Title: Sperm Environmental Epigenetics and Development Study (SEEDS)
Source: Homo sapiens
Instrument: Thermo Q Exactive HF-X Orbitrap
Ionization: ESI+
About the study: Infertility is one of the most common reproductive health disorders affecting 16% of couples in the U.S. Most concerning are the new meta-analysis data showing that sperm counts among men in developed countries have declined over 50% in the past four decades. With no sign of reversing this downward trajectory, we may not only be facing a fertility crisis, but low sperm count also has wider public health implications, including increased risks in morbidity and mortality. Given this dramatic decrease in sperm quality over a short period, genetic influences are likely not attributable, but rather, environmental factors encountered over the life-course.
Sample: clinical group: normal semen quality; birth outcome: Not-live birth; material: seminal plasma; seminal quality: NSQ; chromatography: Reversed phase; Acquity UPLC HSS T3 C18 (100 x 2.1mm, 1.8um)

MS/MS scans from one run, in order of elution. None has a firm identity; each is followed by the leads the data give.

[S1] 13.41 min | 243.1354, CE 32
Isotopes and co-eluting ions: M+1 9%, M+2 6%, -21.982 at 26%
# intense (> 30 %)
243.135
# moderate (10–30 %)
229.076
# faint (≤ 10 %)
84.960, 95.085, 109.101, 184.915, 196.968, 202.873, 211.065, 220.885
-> Fragments with one fitting formula: 109.101 C8H13+, 95.085 C7H11+. No confident formula. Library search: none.

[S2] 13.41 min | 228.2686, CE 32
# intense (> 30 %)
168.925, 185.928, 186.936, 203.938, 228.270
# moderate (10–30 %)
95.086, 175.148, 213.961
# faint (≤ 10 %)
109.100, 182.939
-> Best ion formula, uncertain: C15H34N+. This spectrum alone may not be enough to confirm it. Much of the strong signal is not assigned to this ion. The spectrum may be mixed.

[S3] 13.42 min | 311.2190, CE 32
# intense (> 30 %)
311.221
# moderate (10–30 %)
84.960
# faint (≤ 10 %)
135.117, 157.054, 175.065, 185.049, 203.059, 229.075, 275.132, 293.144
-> No confident formula. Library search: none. The spectrum may be mixed.

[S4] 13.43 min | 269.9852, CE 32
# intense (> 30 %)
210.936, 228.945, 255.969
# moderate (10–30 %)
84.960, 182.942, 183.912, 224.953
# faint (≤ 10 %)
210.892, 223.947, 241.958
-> Likely inorganic or metal-containing ion. Confidence 0.80. The spectrum may be mixed.

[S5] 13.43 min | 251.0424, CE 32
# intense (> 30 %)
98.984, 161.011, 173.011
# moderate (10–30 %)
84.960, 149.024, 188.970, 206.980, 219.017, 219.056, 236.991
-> Likely metal adduct ion. Confidence 0.53. The spectrum may be mixed.

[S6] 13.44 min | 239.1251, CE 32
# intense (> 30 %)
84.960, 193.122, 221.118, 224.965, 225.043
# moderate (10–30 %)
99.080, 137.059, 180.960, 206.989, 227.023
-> Likely metal adduct ion. This scan alone may not settle the call. Confidence 0.91. The spectrum may be mixed.

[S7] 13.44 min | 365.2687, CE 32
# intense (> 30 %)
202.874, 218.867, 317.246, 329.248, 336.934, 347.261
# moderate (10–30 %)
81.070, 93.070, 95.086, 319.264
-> Composition C22H37O4+; not identified further. The spectrum may be mixed.

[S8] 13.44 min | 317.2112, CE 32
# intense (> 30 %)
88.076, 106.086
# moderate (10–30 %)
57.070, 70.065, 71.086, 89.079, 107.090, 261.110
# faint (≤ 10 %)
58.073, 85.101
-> Fragments with one fitting formula: 106.086 C4H12NO2+, 88.076 C4H10NO+, 85.101 C6H13+, 71.086 C5H11+, 70.065 C4H8N+, 57.070 C4H9+. Often a marker: 70.065 (proline immonium); isomers are possible. No confident formula. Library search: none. The spectrum may be mixed.

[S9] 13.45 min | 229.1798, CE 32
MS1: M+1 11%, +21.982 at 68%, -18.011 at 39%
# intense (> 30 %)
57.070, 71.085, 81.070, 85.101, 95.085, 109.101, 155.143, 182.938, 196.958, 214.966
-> Fragments with one fitting formula: 155.143 C10H19O+, 109.101 C8H13+, 95.085 C7H11+, 85.101 C6H13+, 81.070 C6H9+, 71.085 C5H11+, 57.070 C4H9+. No confident formula. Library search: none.

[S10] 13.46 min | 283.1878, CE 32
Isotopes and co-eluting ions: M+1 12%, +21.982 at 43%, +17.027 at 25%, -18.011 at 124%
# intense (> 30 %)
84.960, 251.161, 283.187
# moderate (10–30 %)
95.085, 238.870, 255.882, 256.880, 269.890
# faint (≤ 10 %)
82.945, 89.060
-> Neutral losses: CH4O to 251.161. Fragments with one fitting formula: 89.060 C4H9O2+. No confident formula. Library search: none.

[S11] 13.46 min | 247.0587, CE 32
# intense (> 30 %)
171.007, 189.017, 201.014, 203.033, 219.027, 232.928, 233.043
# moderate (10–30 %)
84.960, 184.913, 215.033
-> Neutral losses: C2H4 to 219.027. No confident formula. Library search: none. The spectrum may be mixed.

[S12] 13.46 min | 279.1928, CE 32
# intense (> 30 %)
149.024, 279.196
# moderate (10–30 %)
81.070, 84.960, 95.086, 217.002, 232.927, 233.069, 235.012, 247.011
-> Fragments with one fitting formula: 95.086 C7H11+, 81.070 C6H9+. No confident formula. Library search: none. The spectrum may be mixed.

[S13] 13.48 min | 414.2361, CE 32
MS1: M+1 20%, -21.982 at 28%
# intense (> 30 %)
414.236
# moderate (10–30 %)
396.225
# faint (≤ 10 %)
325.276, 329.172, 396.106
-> C21H33N3NaO4+; most likely C21H33N3O4 as [M+Na]+. No structure assigned. This ion alone may not settle the call. Confidence 0.70.
Peak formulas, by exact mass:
- 414.236 = C21H33N3NaO4+ precursor
- 396.225 = C21H31N3NaO3+ (H2O lost)
- 329.172 = C18H26NaO4+ (C3H7N3 lost)

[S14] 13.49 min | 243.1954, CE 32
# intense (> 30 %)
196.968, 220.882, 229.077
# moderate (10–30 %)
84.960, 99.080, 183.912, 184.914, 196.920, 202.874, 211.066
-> Fragments with one fitting formula: 99.080 C6H11O+. No confident formula. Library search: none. The spectrum may be mixed.

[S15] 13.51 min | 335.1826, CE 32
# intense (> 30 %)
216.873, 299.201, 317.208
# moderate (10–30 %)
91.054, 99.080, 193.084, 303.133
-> Best ion formula, uncertain: C17H28NaO5+. This spectrum alone may not be enough to confirm it. The spectrum may be mixed.

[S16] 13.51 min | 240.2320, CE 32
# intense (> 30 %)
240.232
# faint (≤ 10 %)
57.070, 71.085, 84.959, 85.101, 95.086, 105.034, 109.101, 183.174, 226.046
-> Best ion formula, uncertain: C15H30NO+. Possibly formed in the source. Confidence 0.78. The spectrum may be mixed.
Peak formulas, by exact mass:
- 240.232 = C15H30NO+ precursor
- 183.174 = C12H23O+ (C3H7N lost)
- 109.101 = C8H13+ (C7H17NO lost)
- 95.086 = C7H11+ (C8H19NO lost)
- 85.101 = C6H13+ (C9H17NO lost)
- 71.085 = C5H11+ (C10H19NO lost)
- 57.070 = C4H9+ (C11H21NO lost)

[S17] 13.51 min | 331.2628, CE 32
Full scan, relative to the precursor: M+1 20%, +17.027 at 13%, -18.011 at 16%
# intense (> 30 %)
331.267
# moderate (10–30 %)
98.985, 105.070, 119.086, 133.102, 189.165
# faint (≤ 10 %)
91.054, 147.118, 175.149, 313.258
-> Fragments with one fitting formula: 133.102 C10H13+, 119.086 C9H11+, 105.070 C8H9+, 91.054 C7H7+. Often a marker: 91.054 (benzyl or tropylium); isomers are possible. No confident formula. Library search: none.

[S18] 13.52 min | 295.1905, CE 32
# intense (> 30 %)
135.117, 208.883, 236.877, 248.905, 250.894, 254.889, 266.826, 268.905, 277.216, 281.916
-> Best ion formula, uncertain: C17H27O4+. This spectrum alone may not be enough to confirm it. Much of the strong signal is not assigned to this ion. The spectrum may be mixed.

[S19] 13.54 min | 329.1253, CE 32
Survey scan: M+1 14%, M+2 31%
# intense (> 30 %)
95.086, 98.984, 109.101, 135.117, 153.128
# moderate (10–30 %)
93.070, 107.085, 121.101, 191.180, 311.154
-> Fragments with one fitting formula: 153.128 C10H17O+, 135.117 C10H15+, 121.101 C9H13+, 109.101 C8H13+, 107.085 C8H11+, 95.086 C7H11+, 93.070 C7H9+. No confident formula. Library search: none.

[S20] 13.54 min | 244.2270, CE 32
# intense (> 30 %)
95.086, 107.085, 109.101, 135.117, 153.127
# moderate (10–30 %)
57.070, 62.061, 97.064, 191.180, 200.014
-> Best ion formula, uncertain: C14H30NO2+. Confidence 0.74. The spectrum may be mixed.
Peak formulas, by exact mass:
- 191.180 = C14H23+ (2 H2O + NH3 lost)
- 109.101 = C8H13+ (C6H17NO2 lost)
- 107.085 = C8H11+ (C6H19NO2 lost)
- 97.064 = C6H9O+ (C8H21NO lost)
- 95.086 = C7H11+ (C7H19NO2 lost)
- 57.070 = C4H9+ (C10H21NO2 lost)

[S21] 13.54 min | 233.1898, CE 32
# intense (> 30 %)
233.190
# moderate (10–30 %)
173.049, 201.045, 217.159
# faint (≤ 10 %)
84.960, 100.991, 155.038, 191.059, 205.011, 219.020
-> No confident formula. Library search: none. The spectrum may be mixed.

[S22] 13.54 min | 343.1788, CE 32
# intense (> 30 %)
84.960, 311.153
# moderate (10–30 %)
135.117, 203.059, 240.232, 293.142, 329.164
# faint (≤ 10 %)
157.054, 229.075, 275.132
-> Neutral losses: CH4O to 311.153. Fragments with one fitting formula: 135.117 C10H15+. No confident formula. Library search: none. The spectrum may be mixed.

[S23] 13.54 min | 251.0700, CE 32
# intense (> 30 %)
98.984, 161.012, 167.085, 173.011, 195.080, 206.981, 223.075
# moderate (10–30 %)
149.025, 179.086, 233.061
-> C16H11O3+; most likely C16H10O3 as [M+H]+. No structure assigned. The spectrum may be mixed.

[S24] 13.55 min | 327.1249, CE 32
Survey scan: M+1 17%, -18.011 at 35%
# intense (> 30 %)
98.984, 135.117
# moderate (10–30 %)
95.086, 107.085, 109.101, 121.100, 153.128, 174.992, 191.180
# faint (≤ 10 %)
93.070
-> Fragments with one fitting formula: 153.128 C10H17O+, 135.117 C10H15+, 109.101 C8H13+, 107.085 C8H11+, 95.086 C7H11+, 93.070 C7H9+. No confident formula. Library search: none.

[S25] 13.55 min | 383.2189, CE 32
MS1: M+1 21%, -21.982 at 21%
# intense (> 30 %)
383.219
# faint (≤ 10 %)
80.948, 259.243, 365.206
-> Composition C22H32NaO4+; not identified further. This ion alone may not settle the call.

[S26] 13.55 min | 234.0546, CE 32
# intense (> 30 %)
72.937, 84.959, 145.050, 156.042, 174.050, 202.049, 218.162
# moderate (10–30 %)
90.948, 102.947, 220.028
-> No confident formula. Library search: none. The spectrum may be mixed.

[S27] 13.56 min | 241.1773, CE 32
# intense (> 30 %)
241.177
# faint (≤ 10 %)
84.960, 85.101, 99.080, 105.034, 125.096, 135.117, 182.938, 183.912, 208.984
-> Fragments with one fitting formula: 85.101 C6H13+. No confident formula. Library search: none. The spectrum may be mixed.

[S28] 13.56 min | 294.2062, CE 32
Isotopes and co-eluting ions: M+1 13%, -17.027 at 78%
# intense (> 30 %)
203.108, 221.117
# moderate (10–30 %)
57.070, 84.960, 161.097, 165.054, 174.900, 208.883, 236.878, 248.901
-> Composition C17H28NO3+; not identified further. This scan alone may not settle the call. Confidence 0.98.
Peak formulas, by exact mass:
- 221.117 = C13H17O3+ (C4H11N lost)
- 165.054 = C9H9O3+ (C8H19N lost)
- 161.097 = C11H13O+ (C6H15NO2 lost)
- 57.070 = C4H9+

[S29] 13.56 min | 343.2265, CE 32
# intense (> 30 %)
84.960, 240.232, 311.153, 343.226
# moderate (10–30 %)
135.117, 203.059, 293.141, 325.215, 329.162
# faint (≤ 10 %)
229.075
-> Best ion formula, uncertain: C22H31O3+. Much of the strong signal is not assigned to this ion. The spectrum may be mixed.

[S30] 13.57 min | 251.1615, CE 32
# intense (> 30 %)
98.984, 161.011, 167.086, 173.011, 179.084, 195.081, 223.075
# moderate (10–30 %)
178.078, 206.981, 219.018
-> Best ion formula, uncertain: C13H24NaO3+. This ion alone may not settle the call. Much of the strong signal is not assigned to this ion. The spectrum may be mixed.
